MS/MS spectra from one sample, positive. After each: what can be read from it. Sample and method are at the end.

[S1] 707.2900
204.066: 16 = C11H10NO3+; 259.108: 4 = C14H15N2O3+; 273.124: 9 = C15H17N2O3+; 289.118: 6 = C15H17N2O4+; 300.110: 4; 301.118: 10 = C16H17N2O4+; 315.134: 5 = C17H19N2O4+; 333.145: 100 = C17H21N2O5+; 351.156: 7 = C17H23N2O6+
ID: Ion formula probably C36H43N4O11+. This scan alone may not settle the call. (p = 0.73). Retention 3.1 min.

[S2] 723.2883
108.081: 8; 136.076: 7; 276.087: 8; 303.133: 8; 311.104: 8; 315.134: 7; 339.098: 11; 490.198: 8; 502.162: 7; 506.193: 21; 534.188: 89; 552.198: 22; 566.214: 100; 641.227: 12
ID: Fragments with one fitting formula: 136.076 C8H10NO+, 108.081 C7H10N+. Formula: undetermined. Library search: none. Retention 3.1 min.

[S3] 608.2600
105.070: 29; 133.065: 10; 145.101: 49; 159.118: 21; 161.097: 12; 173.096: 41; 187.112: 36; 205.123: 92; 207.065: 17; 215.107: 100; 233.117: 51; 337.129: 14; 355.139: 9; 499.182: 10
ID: Fragments with one fitting formula: 159.118 C12H15+, 145.101 C11H13+, 105.070 C8H9+. Formula: undetermined. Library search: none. Retention 3.1 min.

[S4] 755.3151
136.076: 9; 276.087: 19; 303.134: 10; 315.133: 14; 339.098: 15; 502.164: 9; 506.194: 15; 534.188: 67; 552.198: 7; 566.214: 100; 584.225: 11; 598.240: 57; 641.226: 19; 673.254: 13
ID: Fragments with one fitting formula: 136.076 C8H10NO+. Formula: undetermined. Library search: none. Retention 3.1 min.

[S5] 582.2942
105.070: 5 = C8H9+; 107.086: 4 = C8H11+; 119.086: 28 = C9H11+; 121.101: 6 = C9H13+; 131.086: 14 = C10H11+; 133.101: 29 = C10H13+; 145.028: 14 = C9H5O2+; 145.101: 5 = C11H13+; 147.116: 5 = C11H15+; 163.039: 29 = C9H7O3+; 173.133: 39 = C13H17+; 175.148: 100 = C13H19+; 177.055: 57 = C10H9O3+; 191.143: 35 = C13H19O+
ID: Ion formula probably C29H44NO11+. (p = 0.58). Retention 3.1 min.

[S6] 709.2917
166.087: 18 = C9H12NO2+; 172.040: 7; 204.066: 51 = C11H10NO3+; 259.107: 28 = C6H19N4O5S+; 301.118: 66; 325.115: 7 = C13H17N4O6+; 339.135: 21; 355.129: 16; 367.129: 26; 470.170: 9; 474.201: 18; 502.198: 46 = C28H28N3O6+; 520.208: 100 = C28H30N3O7+; 552.237: 48
ID: Ion formula probably C36H45N4O9S+. (p = 0.57). Retention 3.1 min.

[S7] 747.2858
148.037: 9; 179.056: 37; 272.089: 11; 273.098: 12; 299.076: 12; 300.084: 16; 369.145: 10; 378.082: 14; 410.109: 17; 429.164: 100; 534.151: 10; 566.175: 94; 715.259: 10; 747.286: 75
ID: Ion formula probably C37H47O16+. This ion alone may not settle the call. Retention 3.1 min.

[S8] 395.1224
156.875: 3; 230.042: 11 = C10H9NNaO4+; 242.043: 68 = C11H9NNaO4+; 324.091: 3; 395.123: 100 = C19H20N2NaO6+ (precursor)
ID: Likely formula C19H20N2O6 ([M+Na]+, ion C19H20N2NaO6+). This ion alone may not settle the call. (p = 0.80). Retention 3.2 min.

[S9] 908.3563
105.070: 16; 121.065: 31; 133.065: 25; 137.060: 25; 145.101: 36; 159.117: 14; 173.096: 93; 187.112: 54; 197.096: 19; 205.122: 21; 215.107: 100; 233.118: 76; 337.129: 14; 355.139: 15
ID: Fragments with one fitting formula: 159.117 C12H15+, 145.101 C11H13+, 121.065 C8H9O+, 105.070 C8H9+. Formula: undetermined. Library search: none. Retention 3.2 min.

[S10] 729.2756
329.090: 47 = C18H14N2NaO3+; 482.169: 100 = C26H25N3NaO5+; 484.186: 15; 496.182: 12 = C23H30NO11+; 497.193: 24; 514.195: 14 = C27H29N3NaO6+; 526.158: 11 = C27H25N3NaO7+; 540.175: 23 = C28H27N3NaO7+; 541.183: 69; 558.186: 29; 572.201: 26; 573.210: 76; 697.250: 8 = C35H38N4NaO10+ (CH4O lost); 729.275: 39 = C36H42N4NaO11+ (precursor)
ID: Likely formula C36H42N4O11 ([M+Na]+, ion C36H42N4NaO11+). This ion alone may not settle the call. (p = 0.71). Retention 3.2 min.

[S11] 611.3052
133.065: 11 = C9H9O+; 147.044: 10 = C9H7O2+; 175.039: 29 = C10H7O3+; 176.043: 18; 189.128: 12 = C13H17O+; 207.066: 100 = C11H11O4+; 208.069: 59; 287.037: 9 = C9H12NaO9+; 289.052: 22 = C9H14NaO9+; 345.240: 16 = C20H34NaO3+; 347.256: 14 = C20H36NaO3+; 567.315: 9 = C28H48NaO10+ (CO2 lost); 593.298: 11; 611.309: 47 = C29H48NaO12+ (precursor)
ID: Ion formula probably C29H48NaO12+. (p = 0.63). Retention 3.2 min.

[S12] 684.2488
105.070: 19 = C8H9+; 121.065: 29 = C8H9O+; 133.065: 30 = C9H9O+; 143.070: 7 = C7H11O3+; 145.101: 34 = C11H13+; 159.117: 17 = C12H15+; 173.096: 98 = C12H13O+; 187.112: 41 = C13H15O+; 197.097: 22 = C14H13O+; 205.123: 19 = C13H17O2+; 215.107: 100 = C14H15O2+; 233.118: 75 = C14H17O3+; 337.130: 11 = C20H19NO4+•; 355.139: 11 = C17H23O8+
ID: Ion formula probably C31H42NO16+. (p = 0.66). Retention 3.2 min.

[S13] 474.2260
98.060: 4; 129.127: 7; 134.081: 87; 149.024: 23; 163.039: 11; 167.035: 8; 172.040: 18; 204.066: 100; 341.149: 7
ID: Fragments with one fitting formula: 134.081 C5H12NO3+, 129.127 C8H17O+. Ranked ion formulas (unconfirmed): C27H33NNaO5+, score 0.08. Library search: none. Retention 3.3 min.

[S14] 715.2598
179.055: 14 = C6H11O6+; 272.089: 10 = C13H15NNaO4+; 273.098: 12; 274.105: 3 = C13H17NNaO4+; 279.075: 3 = C14H12N2NaO3+; 299.076: 9; 327.094: 6; 369.143: 3 = C18H22N2NaO5+; 429.164: 22; 500.181: 3; 527.167: 30; 559.192: 14; 683.233: 12 = C34H36N4NaO10+ (CH4O lost); 715.259: 100 = C35H40N4NaO11+ (precursor)
ID: Ion formula probably C35H40N4NaO11+. (p = 0.50). Retention 3.3 min.

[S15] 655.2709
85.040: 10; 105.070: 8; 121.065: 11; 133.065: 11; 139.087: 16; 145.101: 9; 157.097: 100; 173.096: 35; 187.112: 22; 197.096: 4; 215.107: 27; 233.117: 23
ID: Fragments with one fitting formula: 157.097 C7H13N2O2+, 145.101 C11H13+, 139.087 C7H11N2O+, 121.065 C8H9O+, 105.070 C8H9+, 85.040 C3H5N2O+. Formula: undetermined. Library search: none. Retention 3.3 min.

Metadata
Organism: Cucumis melo
MS platform: Q Exactive
Material: leaf 4
Treatment: Pseudomonas 1606 and 3610 together
Project: bacterized plants
Tags: Bacterized plants
